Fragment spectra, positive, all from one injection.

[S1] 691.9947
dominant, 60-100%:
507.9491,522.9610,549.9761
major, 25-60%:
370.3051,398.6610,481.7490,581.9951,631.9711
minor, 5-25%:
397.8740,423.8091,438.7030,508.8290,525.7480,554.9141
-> Reads as inorganic or metal-containing ion. tR 2605 s.

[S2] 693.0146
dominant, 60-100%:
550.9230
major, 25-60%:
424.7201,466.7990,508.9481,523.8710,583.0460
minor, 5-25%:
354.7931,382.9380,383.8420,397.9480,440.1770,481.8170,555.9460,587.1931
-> Reads as inorganic or metal-containing ion. tR 2619 s.

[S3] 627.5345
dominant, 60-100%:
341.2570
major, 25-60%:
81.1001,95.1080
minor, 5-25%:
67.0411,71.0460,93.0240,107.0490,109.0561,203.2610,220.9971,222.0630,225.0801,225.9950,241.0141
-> Not annotated. tR 2609 s.

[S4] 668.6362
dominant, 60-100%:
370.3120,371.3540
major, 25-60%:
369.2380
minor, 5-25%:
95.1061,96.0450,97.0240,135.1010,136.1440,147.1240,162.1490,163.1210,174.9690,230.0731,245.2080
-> Ion formula probably C45H82NO2+. A better scan would help confirm this. tR 2617 s.

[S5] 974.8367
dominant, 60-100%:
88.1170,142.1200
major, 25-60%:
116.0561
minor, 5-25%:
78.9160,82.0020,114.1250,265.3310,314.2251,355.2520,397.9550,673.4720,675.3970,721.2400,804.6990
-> Ion formula probably C58H113NNaO8+. Another ion of the same compound would help confirm this. Some main peaks are unassigned, so the spectrum may be mixed. tR 2608 s.

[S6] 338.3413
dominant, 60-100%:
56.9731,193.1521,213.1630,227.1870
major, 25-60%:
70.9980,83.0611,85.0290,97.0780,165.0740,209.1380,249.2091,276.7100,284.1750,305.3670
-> No annotation. tR 2615 s.

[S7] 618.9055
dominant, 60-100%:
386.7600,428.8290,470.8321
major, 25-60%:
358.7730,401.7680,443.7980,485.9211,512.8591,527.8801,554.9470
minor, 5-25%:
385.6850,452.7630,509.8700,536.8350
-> Reads as inorganic or metal-containing ion. tR 2612 s.

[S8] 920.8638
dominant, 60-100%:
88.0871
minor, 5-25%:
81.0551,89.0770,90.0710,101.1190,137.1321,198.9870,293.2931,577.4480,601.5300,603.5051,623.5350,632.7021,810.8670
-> Ion formula probably C58H114NO6+. tR 2610 s.
Fragment ions: m/z 137.1321 C10H17+

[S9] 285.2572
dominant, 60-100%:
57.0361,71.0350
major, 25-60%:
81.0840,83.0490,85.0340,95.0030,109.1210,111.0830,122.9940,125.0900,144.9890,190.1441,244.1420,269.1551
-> Not annotated. tR 2623 s.

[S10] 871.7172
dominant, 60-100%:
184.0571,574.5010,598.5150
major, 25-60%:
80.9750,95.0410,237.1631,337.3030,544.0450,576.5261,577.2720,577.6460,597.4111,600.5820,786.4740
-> Unassigned. tR 2614 s.

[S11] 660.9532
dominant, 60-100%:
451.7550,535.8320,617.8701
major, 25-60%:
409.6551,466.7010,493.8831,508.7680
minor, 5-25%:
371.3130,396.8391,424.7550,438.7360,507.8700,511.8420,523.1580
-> Reads as inorganic or metal-containing ion. tR 2615 s.

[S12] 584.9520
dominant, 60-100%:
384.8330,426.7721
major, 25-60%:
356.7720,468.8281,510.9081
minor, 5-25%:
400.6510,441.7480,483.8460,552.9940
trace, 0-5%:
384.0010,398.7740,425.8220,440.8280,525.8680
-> Reads as inorganic or metal-containing ion. tR 2614 s.

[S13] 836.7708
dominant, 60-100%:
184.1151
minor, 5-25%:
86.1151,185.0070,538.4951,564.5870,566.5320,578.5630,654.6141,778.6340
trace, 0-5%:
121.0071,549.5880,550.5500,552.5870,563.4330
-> Ion formula probably C52H102NO6+. Some main peaks are unassigned, so the spectrum may be mixed. tR 2615 s.

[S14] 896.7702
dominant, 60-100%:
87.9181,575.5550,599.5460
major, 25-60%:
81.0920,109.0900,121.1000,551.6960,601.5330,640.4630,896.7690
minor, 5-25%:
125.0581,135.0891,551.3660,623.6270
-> The ion is C57H102NO6+. tR 2609 s.

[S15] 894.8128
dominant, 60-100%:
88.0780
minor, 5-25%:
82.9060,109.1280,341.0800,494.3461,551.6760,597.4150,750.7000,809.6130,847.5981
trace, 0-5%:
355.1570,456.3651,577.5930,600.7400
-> Ion formula probably C55H108NO7+. Some main peaks are unassigned, so the spectrum may be mixed. tR 2610 s.

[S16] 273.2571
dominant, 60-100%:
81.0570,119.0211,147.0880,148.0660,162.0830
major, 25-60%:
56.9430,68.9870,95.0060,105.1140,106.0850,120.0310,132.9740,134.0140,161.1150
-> Ion formula probably C20H33+. A better scan would help confirm this. Some main peaks are unassigned, so the spectrum may be mixed. tR 2621 s.

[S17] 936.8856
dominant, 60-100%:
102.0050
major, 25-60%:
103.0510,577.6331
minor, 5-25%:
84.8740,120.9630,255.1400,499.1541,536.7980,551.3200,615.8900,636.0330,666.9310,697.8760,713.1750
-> Ion formula probably C59H116NO6+. The selected precursor is its M+2 isotope peak. tR 2609 s.

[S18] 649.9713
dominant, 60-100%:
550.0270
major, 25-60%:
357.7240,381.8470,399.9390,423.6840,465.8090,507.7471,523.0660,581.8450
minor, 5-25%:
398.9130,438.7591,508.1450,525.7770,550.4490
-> Reads as inorganic or metal-containing ion. tR 2623 s.

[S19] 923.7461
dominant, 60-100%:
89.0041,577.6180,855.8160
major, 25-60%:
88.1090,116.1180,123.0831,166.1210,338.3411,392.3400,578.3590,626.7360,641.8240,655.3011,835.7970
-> Ion formula probably C57H104KO6+. Another ion of the same compound would help confirm this. Some main peaks are unassigned, so the spectrum may be mixed. tR 2610 s.

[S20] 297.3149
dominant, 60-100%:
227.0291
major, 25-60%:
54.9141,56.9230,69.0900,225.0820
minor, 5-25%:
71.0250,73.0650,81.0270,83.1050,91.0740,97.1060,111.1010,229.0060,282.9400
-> Not annotated. tR 2612 s.

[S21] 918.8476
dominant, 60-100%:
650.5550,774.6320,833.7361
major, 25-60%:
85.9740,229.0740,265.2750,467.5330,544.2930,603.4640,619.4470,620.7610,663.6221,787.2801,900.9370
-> Ion formula probably C58H112NO6+. Some main peaks are unassigned, so the spectrum may be mixed. tR 2614 s.

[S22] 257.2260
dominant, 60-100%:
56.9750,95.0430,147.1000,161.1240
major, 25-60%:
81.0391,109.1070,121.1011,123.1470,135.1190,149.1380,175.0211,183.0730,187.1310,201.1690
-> Ion formula probably C19H29+. A better scan would help confirm this. Some main peaks are unassigned, so the spectrum may be mixed. tR 2615 s.

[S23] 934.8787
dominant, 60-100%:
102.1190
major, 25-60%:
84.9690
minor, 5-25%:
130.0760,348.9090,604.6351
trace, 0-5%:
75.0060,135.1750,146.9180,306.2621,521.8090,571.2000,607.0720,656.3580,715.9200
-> Ion formula probably C59H116NO6+. Some main peaks are unassigned, so the spectrum may be mixed. tR 2613 s.

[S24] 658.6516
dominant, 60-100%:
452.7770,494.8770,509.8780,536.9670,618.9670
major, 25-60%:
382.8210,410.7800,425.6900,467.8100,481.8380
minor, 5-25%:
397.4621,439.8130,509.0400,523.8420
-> Reads as inorganic or metal-containing ion. tR 2623 s.

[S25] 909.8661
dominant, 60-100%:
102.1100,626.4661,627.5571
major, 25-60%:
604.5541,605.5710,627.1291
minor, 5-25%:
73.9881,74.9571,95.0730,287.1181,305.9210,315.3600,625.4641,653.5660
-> Ion formula probably C57H114NO6+. The selected precursor is its M+1 isotope peak. tR 2609 s.

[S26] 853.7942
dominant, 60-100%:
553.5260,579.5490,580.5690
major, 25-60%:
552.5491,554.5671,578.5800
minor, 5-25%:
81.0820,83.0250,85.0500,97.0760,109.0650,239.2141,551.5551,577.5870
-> Not annotated. tR 2613 s.

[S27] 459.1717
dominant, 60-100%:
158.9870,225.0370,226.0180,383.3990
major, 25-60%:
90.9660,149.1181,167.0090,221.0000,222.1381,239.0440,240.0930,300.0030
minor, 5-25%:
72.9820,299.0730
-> No confident match or formula. tR 2614 s.

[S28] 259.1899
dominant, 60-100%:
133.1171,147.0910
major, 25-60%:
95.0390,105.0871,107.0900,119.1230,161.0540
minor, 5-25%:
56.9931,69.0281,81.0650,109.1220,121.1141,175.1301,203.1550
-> Unassigned. tR 2623 s.

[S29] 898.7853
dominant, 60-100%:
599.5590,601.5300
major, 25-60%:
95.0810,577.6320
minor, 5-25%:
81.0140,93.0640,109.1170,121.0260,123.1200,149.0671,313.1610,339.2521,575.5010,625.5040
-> Ion formula probably C57H104NO6+. tR 2624 s.

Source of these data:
Sample origin: Homo sapiens
Mass spectrometer: Orbitrap Eclipse
Preparation in this study: NIST SRM 1950 plasma lipid extract, capillary nanoLC, nanoelectrospray, Orbitrap Eclipse; data-dependent MS/MS acquired in Orbitrap or linear ion trap.
Sample: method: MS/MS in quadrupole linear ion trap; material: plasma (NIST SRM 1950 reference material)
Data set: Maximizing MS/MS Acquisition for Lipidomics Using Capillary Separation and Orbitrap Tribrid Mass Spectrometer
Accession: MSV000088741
